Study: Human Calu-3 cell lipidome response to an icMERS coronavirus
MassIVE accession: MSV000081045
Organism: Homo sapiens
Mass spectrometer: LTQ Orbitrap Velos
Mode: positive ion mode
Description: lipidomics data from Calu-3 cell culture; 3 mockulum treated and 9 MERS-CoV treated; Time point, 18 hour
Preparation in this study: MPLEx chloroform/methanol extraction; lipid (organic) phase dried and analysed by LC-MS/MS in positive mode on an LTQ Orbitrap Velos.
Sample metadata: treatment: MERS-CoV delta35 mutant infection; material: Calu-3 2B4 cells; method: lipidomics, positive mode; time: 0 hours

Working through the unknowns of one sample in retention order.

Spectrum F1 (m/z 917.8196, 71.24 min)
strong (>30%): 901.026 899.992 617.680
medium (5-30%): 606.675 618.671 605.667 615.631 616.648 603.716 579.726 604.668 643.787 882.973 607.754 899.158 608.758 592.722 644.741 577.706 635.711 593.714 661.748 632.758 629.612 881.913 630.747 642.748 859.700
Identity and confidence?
Ion formula probably C57H109N2O6+. A better scan would help confirm this.

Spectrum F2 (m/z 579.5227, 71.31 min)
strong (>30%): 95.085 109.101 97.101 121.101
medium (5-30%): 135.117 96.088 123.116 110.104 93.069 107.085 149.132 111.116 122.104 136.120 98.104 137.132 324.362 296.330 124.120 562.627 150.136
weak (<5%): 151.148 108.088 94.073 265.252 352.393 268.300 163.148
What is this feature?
Fragments with one fitting formula: 149.132 C11H17+, 137.132 C10H17+, 135.117 C10H15+, 123.116 C9H15+, 121.101 C9H13+, 111.116 C8H15+, 109.101 C8H13+, 107.085 C8H11+, 97.101 C7H13+, 95.085 C7H11+, 93.069 C7H9+.

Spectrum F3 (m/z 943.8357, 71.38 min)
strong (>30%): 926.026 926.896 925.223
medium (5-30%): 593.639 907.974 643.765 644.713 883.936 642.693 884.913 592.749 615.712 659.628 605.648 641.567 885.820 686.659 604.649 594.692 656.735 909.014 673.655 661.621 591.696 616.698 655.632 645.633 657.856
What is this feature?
Ion formula probably C59H111N2O6+. This ion alone may not settle the call. Much of the strong signal is not assigned to this ion.

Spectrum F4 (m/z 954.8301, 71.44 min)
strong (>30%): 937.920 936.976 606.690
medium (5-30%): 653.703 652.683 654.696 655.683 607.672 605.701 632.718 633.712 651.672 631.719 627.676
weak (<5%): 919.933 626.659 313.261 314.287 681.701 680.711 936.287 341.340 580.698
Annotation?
Ion formula probably C61H110NO6+. What was isolated is the M+2 isotope of that ion.

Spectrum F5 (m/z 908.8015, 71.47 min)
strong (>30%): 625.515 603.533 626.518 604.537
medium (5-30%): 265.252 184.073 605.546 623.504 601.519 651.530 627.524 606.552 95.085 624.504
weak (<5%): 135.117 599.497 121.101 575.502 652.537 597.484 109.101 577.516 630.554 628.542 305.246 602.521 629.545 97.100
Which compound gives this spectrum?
Ion formula probably C59H106NO5+. This ion alone may not settle the call. Estimated probability 0.52.
Peak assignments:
  651.530: C43H71O4+
  625.515: C41H69O4+
  623.504: C41H67O4+
  605.546: C39H73O4+
  603.533: C39H71O4+
  601.519: C39H69O4+
  597.484: C39H65O4+
  577.516: C37H69O4+
  575.502: C37H67O4+
  265.252: C18H33O+
  184.073: C9H12O4+•
  135.117: C10H15+
  121.101: C9H13+
  109.101: C8H13+
  95.085: C7H11+

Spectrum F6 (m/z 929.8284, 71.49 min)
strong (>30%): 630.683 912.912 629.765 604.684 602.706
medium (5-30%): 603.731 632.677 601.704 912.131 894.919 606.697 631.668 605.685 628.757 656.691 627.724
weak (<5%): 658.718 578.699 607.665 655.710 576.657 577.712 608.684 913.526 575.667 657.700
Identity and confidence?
Ion formula probably C59H110NO6+. What was isolated is the M+1 isotope of that ion.

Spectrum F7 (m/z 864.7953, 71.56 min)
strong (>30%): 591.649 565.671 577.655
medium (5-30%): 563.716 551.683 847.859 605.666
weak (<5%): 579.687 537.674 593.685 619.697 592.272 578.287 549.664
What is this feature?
Ion formula probably C54H106NO6+. A better scan would help confirm this.

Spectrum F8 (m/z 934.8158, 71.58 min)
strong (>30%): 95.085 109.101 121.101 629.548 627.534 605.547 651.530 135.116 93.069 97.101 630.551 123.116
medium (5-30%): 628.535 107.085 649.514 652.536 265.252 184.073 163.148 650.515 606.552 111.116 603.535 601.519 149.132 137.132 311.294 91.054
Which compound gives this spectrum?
Ion formula probably C61H108NO5+. This ion alone may not settle the call. Estimated probability 0.64.
Peak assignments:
  651.530: C43H71O4+
  650.515: C42H68NO4+
  649.514: C43H69O4+
  629.548: C41H73O4+
  627.534: C41H71O4+
  605.547: C39H73O4+
  311.294: C20H39O2+
  265.252: C18H33O+
  184.073: C9H12O4+•
  163.148: C12H19+
  149.132: C11H17+
  137.132: C10H17+
  135.116: C10H15+
  123.116: C9H15+
  121.101: C9H13+
  111.116: C8H15+
  109.101: C8H13+
  107.085: C8H11+
  97.101: C7H13+
  95.085: C7H11+
  93.069: C7H9+
  91.054: C7H7+

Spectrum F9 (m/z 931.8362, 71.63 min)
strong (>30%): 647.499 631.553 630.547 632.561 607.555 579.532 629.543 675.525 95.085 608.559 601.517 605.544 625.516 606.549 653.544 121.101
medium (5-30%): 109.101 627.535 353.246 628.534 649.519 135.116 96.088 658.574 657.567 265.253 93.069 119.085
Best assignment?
Ion formula probably C58H111N2O6+. This ion alone may not settle the call. Estimated probability 0.69.
Peak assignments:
  658.574: C42H76NO4+
  657.567: C42H75NO4+•
  653.544: C38H73N2O6+
  632.561: C40H74NO4+
  631.553: C40H73NO4+•
  629.543: C36H73N2O6+
  608.559: C38H74NO4+
  605.544: C34H73N2O6+
  601.517: C39H69O4+
  579.532: C37H71O4+
  353.246: C24H33O2+
  135.116: C10H15+
  121.101: C9H13+
  119.085: C9H11+
  109.101: C8H13+
  95.085: C7H11+
  93.069: C7H9+

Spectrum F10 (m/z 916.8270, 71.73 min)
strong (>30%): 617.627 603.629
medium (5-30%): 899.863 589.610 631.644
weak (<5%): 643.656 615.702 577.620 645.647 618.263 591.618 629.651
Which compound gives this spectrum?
Ion formula probably C58H110NO6+.

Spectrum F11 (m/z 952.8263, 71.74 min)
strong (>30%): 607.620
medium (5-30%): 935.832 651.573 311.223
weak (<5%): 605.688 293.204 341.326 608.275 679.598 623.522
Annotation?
Ion formula probably C61H110NO6+. A better scan would help confirm this.

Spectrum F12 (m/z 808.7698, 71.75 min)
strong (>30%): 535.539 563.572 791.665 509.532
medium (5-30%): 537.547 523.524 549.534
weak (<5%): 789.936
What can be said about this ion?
Ion formula probably C51H102NO5+. Much of the strong signal is not assigned to this ion.

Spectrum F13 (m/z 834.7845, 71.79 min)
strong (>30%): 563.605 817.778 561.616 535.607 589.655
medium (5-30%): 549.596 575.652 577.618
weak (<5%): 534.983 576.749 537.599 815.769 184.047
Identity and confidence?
Ion formula probably C53H104NO5+. A better scan would help confirm this.

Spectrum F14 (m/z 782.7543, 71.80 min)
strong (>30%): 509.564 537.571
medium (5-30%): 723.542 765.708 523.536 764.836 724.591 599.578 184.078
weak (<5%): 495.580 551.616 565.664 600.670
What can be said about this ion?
Ion formula probably C49H100NO5+.

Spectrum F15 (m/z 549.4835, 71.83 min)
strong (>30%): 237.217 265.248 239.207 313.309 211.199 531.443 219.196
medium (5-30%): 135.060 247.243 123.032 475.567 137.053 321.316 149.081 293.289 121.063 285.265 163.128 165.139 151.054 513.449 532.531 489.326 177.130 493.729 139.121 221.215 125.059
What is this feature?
Ion formula probably C35H65O4+.

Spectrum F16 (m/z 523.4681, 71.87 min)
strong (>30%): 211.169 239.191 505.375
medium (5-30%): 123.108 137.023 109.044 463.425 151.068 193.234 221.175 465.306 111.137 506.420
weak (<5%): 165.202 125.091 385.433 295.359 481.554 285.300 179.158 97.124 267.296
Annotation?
The ion is C33H63O4+. A better scan would help confirm this.

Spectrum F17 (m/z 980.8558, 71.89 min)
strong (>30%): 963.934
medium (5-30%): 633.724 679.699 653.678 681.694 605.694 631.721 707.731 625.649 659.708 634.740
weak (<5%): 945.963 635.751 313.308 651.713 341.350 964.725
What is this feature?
Ion formula probably C63H114NO6+. A better scan would help confirm this.

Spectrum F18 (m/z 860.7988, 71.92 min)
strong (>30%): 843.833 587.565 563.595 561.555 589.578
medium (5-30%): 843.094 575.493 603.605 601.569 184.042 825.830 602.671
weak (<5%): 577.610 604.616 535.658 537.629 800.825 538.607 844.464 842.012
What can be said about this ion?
Ion formula probably C55H106NO5+. A better scan would help confirm this.

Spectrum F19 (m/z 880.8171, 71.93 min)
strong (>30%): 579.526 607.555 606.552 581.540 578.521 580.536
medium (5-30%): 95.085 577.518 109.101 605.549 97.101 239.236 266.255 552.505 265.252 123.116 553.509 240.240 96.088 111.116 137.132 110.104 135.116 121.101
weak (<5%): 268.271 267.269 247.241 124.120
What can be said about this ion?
Ion formula probably C55H108NO6+. What was isolated is the M+2 isotope of that ion.
